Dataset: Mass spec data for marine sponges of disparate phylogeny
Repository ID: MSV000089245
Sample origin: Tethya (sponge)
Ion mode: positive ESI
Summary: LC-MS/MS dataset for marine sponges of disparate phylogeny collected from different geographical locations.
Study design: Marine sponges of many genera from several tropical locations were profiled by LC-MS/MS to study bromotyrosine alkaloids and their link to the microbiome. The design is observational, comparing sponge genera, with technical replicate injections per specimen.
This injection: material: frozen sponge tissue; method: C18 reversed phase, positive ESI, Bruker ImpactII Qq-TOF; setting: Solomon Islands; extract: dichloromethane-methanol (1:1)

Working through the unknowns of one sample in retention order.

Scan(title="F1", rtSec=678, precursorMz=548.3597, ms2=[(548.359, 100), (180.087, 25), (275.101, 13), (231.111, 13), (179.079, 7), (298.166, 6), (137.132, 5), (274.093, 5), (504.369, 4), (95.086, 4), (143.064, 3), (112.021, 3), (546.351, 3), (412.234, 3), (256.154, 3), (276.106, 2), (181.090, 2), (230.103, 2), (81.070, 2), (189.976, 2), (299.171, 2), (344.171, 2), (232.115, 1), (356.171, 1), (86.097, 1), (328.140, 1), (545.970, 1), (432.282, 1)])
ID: Neutral losses: CO2 to 504.369. Ranked ion formulas (unconfirmed): C31H50NO7+ 0.57. Assuming C31H50NO7+: main product ions: 504.369 C30H50NO5+, 412.234 C21H34NO7+, 356.171 C17H26NO7+, 344.171 C16H26NO7+, 328.140 C15H22NO7+, 298.166 C15H24NO5+, 274.093 C11H16NO7+, 256.154 C13H22NO4+, 230.103 C10H16NO5+, 180.087 C6H14NO5+, 95.086 C7H11+, 86.097 C5H12N+, 81.070 C6H9+. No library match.

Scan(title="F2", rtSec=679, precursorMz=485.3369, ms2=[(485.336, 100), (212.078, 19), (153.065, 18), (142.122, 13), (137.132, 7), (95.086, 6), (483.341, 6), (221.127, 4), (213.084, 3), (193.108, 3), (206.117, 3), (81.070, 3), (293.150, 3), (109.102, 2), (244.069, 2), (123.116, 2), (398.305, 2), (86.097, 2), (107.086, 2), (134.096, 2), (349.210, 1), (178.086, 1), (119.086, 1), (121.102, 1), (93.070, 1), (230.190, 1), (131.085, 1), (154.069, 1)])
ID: Likely formula C29H44N2O4 ([M+H]+, ion C29H45N2O4+).
Assigned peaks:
  485.336 C29H45N2O4+ (precursor)
  398.305 C26H40NO2+
  349.210 C19H29N2O4+
  293.150 C15H21N2O4+
  230.190 C16H24N+
  221.127 C12H17N2O2+
  206.117 C12H16NO2+
  178.086 C10H12NO2+
  153.065 C7H9N2O2+
  142.122 C8H16NO+
  134.096 C9H12N+
  131.085 C10H11+
  119.086 C9H11+
  109.102 C8H13+
  107.086 C8H11+
  95.086 C7H11+
  93.070 C7H9+
  86.097 C5H12N+
  81.070 C6H9+

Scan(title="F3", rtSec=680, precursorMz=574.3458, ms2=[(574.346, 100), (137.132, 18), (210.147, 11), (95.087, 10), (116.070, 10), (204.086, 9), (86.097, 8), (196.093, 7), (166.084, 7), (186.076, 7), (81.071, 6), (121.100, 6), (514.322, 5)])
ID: Best ion formula, uncertain: C26H48N5O9+. This spectrum alone may not be enough to confirm it.
Assigned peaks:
  574.346 C26H48N5O9+ (precursor)
  514.322 C24H44N5O7+
  204.086 C8H14NO5+
  196.093 C5H14N3O5+
  116.070 C5H10NO2+
  95.087 C7H11+
  86.097 C5H12N+
  81.071 C6H9+

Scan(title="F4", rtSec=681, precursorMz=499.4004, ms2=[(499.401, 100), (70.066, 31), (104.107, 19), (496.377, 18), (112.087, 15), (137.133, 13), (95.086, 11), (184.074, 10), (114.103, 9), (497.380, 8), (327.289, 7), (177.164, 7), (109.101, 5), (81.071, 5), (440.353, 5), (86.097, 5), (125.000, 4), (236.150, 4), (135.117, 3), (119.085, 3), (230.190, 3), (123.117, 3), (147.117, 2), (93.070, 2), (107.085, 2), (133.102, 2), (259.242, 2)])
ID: By mass alone: 147.117 C11H15+, 133.102 C10H13+, 119.085 C9H11+, 109.101 C8H13+, 107.085 C8H11+, 104.107 C5H14NO+, 95.086 C7H11+, 93.070 C7H9+, 86.097 C5H12N+, 81.071 C6H9+, 70.066 C4H8N+. Possible markers: 104.107 (choline), 70.066 (proline immonium). Formula: undetermined. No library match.

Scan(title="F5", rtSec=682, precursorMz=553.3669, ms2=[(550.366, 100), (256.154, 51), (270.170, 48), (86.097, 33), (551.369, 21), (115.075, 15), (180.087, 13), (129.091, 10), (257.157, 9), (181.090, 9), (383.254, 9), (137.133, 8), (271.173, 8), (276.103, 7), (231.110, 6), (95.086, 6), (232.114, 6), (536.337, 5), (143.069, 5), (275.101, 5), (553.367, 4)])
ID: By mass alone: 95.086 C7H11+, 86.097 C5H12N+. Possible markers: 86.097 (leucine or isoleucine immonium). Formula: undetermined. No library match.

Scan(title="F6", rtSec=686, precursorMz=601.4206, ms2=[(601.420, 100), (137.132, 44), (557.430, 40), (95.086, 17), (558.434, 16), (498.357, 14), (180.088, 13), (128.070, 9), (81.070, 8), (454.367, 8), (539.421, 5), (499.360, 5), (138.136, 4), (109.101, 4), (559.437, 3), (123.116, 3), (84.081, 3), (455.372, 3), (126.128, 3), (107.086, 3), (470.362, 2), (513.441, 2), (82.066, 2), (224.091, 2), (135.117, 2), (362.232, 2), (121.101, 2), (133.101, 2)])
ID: Neutral losses: CO2 to 557.430. By mass alone: 126.128 C8H16N+, 109.101 C8H13+, 107.086 C8H11+, 95.086 C7H11+, 84.081 C5H10N+, 82.066 C5H8N+, 81.070 C6H9+. Ranked ion formulas (unconfirmed): C35H57N2O6+ 0.09. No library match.

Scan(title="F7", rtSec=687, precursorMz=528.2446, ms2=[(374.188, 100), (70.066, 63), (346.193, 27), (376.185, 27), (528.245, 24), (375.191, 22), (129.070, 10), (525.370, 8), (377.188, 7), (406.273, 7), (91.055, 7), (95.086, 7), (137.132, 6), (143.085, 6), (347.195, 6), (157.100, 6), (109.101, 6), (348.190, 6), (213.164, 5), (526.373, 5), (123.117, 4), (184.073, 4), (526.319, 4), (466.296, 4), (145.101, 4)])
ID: By mass alone: 143.085 C11H11+, 129.070 C10H9+, 109.101 C8H13+, 95.086 C7H11+, 91.055 C7H7+, 70.066 C4H8N+. Possible markers: 70.066 (proline immonium). Formula: undetermined. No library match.

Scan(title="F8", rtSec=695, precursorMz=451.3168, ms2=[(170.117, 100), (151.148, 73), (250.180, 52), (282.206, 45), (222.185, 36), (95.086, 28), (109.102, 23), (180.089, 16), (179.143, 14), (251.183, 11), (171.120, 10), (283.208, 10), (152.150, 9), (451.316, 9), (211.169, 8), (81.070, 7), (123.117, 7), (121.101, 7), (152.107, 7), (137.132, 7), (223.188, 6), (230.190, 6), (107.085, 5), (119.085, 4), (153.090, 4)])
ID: Best ion formula, uncertain: C25H43N2O5+.
Assigned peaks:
  451.316 C25H43N2O5+ (precursor)
  282.206 C16H28NO3+
  250.180 C15H24NO2+
  230.190 C16H24N+
  222.185 C14H24NO+
  211.169 C13H23O2+
  179.143 C12H19O+
  170.117 C9H16NO2+
  153.090 C9H13O2+
  152.107 C9H14NO+
  151.148 C11H19+
  119.085 C9H11+
  109.102 C8H13+
  107.085 C8H11+
  95.086 C7H11+
  81.070 C6H9+

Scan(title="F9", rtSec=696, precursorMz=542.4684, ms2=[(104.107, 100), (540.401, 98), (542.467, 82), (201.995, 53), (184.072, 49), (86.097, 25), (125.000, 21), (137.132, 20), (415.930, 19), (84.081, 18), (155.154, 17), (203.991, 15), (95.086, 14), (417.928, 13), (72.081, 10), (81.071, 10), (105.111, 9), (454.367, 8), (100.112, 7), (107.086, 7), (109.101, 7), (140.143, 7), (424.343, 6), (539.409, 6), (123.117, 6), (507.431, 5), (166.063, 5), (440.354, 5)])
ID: By mass alone: 155.154 C9H19N2+, 140.143 C9H18N+, 109.101 C8H13+, 107.086 C8H11+, 104.107 C5H14NO+, 100.112 C6H14N+, 95.086 C7H11+, 86.097 C5H12N+, 84.081 C5H10N+, 81.071 C6H9+, 72.081 C4H10N+. Possible markers: 104.107 (choline), 84.081 (lysine or pipecolate immonium). Formula: undetermined. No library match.

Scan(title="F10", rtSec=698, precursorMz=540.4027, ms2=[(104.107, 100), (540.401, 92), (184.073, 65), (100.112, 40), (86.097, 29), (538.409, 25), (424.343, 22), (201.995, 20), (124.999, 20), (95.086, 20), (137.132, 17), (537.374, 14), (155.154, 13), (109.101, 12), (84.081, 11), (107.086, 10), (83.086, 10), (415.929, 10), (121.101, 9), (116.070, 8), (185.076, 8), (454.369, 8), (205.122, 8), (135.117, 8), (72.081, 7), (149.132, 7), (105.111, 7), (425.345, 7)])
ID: Likely formula C27H58NO7P ([M+H]+, ion C27H59NO7P+). A better scan would help confirm this.
Candidates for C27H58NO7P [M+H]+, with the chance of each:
  CCCCCCCCCCCCCCCCC(COCC(O)COP(=O)([O-])OCC[N+](C)(C)C)OC (in silico), p=0.10
  CCCCCCCCCCCCCCCCCC(O)COCC(O)COP(=O)([O-])OCC[N+](C)(C)C (in silico), p=0.03
  other, p=0.87
Assigned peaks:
  540.401 C27H59NO7P+ (precursor)
  424.343 C25H46NO4+
  205.122 C13H17O2+
  184.073 C5H15NO4P+
  149.132 C11H17+
  124.999 C2H6O4P+
  116.070 C5H10NO2+
  109.101 C8H13+
  107.086 C8H11+
  104.107 C5H14NO+
  100.112 C6H14N+
  95.086 C7H11+
  86.097 C5H12N+
  84.081 C5H10N+
  83.086 C6H11+
  72.081 C4H10N+

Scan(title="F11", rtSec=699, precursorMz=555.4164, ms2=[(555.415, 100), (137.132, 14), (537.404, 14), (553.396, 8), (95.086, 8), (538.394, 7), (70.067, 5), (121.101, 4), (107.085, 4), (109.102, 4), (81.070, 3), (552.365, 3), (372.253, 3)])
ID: Neutral losses: H2O to 537.404. Ranked ion formulas (unconfirmed): C34H55N2O4+ 0.62. Assuming C34H55N2O4+: fragments: 537.404 C34H53N2O3+, 372.253 C23H34NO3+, 109.102 C8H13+, 107.085 C8H11+, 95.086 C7H11+, 81.070 C6H9+. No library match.

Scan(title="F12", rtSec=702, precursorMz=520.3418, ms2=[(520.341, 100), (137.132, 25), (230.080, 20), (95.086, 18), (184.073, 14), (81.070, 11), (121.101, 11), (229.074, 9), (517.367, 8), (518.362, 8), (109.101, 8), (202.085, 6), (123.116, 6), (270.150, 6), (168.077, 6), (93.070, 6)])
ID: By mass alone: 109.101 C8H13+, 95.086 C7H11+, 93.070 C7H9+, 81.070 C6H9+. Ranked ion formulas (unconfirmed): C33H46NO4+ 0.33; C26H51NO7P+ 0.11. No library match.

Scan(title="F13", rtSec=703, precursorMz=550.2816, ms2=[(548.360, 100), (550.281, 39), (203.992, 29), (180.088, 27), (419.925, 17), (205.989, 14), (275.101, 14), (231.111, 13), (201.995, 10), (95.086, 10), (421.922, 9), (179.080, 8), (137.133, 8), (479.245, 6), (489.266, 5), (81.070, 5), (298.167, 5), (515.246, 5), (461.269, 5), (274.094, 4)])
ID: By mass alone: 95.086 C7H11+, 81.070 C6H9+. Formula: undetermined. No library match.

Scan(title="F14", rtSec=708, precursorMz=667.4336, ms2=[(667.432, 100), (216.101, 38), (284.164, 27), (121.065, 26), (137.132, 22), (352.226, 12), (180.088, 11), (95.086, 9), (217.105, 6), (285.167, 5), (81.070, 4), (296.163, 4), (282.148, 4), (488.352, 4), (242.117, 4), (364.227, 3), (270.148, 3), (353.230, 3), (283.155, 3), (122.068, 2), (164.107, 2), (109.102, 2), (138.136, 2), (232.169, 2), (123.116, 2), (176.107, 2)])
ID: By mass alone: 109.102 C8H13+, 95.086 C7H11+, 81.070 C6H9+. Formula: undetermined. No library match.

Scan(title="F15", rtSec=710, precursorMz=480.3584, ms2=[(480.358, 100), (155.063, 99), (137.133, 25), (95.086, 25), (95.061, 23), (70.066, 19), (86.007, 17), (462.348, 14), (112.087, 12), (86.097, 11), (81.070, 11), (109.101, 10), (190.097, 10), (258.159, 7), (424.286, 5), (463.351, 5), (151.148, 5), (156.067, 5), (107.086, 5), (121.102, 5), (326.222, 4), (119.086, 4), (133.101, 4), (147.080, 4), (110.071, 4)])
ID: Neutral losses: H2O to 462.348. By mass alone: 151.148 C11H19+, 109.101 C8H13+, 95.086 C7H11+, 95.061 C5H7N2+, 86.097 C5H12N+, 81.070 C6H9+, 70.066 C4H8N+. Possible markers: 70.066 (proline immonium). Formula: undetermined. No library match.

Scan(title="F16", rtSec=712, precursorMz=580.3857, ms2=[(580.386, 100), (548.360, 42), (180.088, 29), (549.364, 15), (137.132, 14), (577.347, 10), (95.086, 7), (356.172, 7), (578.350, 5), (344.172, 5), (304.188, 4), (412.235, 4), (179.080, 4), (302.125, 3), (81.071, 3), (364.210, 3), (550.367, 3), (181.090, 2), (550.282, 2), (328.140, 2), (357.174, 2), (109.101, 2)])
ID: Neutral losses: CH4O to 548.360. By mass alone: 95.086 C7H11+, 81.071 C6H9+. Ranked ion formulas (unconfirmed): C32H54NO8+ 0.34. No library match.

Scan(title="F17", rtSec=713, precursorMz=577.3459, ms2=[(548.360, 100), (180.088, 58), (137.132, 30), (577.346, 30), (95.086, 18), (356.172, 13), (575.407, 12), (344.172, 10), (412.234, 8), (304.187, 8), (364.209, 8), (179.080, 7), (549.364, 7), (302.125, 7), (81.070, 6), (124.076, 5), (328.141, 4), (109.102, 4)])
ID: By mass alone: 95.086 C7H11+, 81.070 C6H9+. Formula: undetermined. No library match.

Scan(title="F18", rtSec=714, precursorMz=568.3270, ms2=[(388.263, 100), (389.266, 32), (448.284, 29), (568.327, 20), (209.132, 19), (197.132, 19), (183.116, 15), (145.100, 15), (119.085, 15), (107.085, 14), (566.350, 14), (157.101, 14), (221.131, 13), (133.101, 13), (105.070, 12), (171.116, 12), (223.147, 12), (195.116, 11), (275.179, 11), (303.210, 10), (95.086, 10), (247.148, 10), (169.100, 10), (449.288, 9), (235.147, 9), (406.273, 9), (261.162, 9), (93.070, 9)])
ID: Likely formula C33H45NO7 ([M+H]+, ion C33H46NO7+).
Assigned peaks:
  568.327 C33H46NO7+ (precursor)
  448.284 C29H38NO3+
  406.273 C27H36NO2+
  388.263 C27H34NO+
  303.210 C23H27+
  275.179 C21H23+
  261.162 C20H21+
  247.148 C19H19+
  235.147 C18H19+
  223.147 C17H19+
  221.131 C17H17+
  209.132 C16H17+
  197.132 C15H17+
  195.116 C15H15+
  183.116 C14H15+
  171.116 C13H15+
  169.100 C13H13+
  157.101 C12H13+
  145.100 C11H13+
  133.101 C10H13+
  119.085 C9H11+
  107.085 C8H11+
  105.070 C8H9+
  95.086 C7H11+
  93.070 C7H9+

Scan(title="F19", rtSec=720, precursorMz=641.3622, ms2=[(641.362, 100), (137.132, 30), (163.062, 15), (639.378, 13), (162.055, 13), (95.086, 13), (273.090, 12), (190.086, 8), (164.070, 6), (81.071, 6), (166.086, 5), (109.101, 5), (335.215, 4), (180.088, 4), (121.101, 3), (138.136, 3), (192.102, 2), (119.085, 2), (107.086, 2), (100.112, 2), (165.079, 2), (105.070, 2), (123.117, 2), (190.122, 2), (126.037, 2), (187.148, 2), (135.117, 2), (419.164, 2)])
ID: By mass alone: 119.085 C9H11+, 109.101 C8H13+, 107.086 C8H11+, 105.070 C8H9+, 100.112 C6H14N+, 95.086 C7H11+, 81.071 C6H9+. Formula: undetermined. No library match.
